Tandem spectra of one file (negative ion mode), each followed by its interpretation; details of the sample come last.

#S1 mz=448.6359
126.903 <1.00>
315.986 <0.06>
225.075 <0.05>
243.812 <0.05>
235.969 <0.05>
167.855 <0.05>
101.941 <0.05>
Likely inorganic or metal-containing ion. (p = 0.65). Observed at 1017 s. Energy setting: 25.

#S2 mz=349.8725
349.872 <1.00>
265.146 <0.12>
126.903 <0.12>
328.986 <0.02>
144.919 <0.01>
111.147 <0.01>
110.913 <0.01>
Likely inorganic or metal-containing ion. This scan alone may not settle the call. (p = 0.78). Observed at 1016 s. Energy setting: 25.

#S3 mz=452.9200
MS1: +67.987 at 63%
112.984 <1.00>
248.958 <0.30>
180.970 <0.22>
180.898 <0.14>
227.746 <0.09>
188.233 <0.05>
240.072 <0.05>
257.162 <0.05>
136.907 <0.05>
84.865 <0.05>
Likely inorganic or metal-containing ion. (p = 0.80). Observed at 1017 s. Energy setting: 25.

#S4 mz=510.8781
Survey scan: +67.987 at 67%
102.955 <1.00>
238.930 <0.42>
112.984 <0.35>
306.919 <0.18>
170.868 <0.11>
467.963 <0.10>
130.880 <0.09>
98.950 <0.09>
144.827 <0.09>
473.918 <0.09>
Likely inorganic or metal-containing ion. (p = 0.80). Observed at 1015 s. Energy setting: 25.

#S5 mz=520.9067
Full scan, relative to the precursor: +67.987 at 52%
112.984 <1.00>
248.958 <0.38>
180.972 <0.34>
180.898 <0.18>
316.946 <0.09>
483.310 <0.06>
Likely inorganic or metal-containing ion. (p = 0.80). Observed at 1014 s. Energy setting: 25.

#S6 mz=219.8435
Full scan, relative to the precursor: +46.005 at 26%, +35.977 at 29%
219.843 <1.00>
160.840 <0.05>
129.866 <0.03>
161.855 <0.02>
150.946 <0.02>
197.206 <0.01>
Likely inorganic or metal-containing ion. (p = 0.65). Observed at 1017 s. Energy setting: 25.

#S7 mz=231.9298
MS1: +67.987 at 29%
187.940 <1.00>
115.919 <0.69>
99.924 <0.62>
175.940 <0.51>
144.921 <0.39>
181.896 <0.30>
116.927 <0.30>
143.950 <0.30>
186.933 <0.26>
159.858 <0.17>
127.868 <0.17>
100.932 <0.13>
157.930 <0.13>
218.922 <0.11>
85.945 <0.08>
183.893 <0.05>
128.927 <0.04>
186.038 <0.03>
Likely inorganic or metal-containing ion. (p = 0.80). Observed at 1016 s. Energy setting: 25.

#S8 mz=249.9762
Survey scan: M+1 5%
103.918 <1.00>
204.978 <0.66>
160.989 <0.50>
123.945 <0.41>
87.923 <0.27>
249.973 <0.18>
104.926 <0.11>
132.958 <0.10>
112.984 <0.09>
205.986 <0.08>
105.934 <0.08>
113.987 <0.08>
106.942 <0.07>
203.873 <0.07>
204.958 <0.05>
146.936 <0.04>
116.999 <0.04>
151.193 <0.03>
Likely inorganic or metal-containing ion. (p = 0.80). Observed at 1015 s. Energy setting: 25.

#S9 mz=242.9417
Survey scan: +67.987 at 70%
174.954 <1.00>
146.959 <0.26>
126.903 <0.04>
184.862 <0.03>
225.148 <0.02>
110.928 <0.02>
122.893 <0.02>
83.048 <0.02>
Likely inorganic or metal-containing ion. This scan alone may not settle the call. (p = 0.78). Observed at 1014 s. Energy setting: 25.

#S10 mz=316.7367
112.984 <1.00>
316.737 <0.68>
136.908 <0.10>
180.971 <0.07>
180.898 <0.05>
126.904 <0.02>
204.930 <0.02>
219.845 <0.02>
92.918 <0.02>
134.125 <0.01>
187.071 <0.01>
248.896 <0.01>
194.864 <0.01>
Likely inorganic or metal-containing ion. (p = 0.80) The spectrum may be mixed. Observed at 1017 s. Energy setting: 25.

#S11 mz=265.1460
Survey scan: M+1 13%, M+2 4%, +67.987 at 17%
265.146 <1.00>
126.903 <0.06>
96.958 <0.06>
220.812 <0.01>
Likely inorganic or metal-containing ion. (p = 0.80). Observed at 1015 s. Energy setting: 25.

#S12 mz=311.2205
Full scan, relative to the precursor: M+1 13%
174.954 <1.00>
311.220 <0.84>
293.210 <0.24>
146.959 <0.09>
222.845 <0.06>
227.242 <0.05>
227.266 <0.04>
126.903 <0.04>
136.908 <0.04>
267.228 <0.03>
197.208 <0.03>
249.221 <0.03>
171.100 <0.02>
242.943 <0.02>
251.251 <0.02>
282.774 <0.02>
Ion formula probably C18H31O4-. Observed at 1015 s. Energy setting: 25.

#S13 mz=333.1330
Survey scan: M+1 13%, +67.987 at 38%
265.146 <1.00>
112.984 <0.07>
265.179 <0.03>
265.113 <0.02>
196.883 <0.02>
Tentatively Dodecyl sulfate, CCCCCCCCCCCCOS(=O)(=O)O or a related isomer (C12H26O4S, [M-H+HCOONa]-). Another ion of the same compound would help confirm this. (p = 0.58). Observed at 1016 s. Energy setting: 25.
Peaks:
265.146 C12H25O4S-
112.984 C2H2NaO4-

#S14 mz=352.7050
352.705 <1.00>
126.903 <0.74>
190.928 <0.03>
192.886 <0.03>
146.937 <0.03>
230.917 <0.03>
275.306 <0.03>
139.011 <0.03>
Likely inorganic or metal-containing ion. This scan alone may not settle the call. (p = 0.78). Observed at 1014 s. Energy setting: 25.

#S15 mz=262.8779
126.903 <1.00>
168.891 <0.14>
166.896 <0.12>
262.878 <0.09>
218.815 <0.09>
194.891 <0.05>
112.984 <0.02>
Likely inorganic or metal-containing ion. (p = 0.80) The spectrum may be mixed. Observed at 1016 s. Energy setting: 25.

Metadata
Sample origin: Mus musculus
Mass spectrometer: Thermo Q Exactive Plus Orbitrap
Method: negative mode, reversed phase C18
Treatment: high-fat diet
Genotype: wild type
Time: 16 weeks
Material: liver
Sample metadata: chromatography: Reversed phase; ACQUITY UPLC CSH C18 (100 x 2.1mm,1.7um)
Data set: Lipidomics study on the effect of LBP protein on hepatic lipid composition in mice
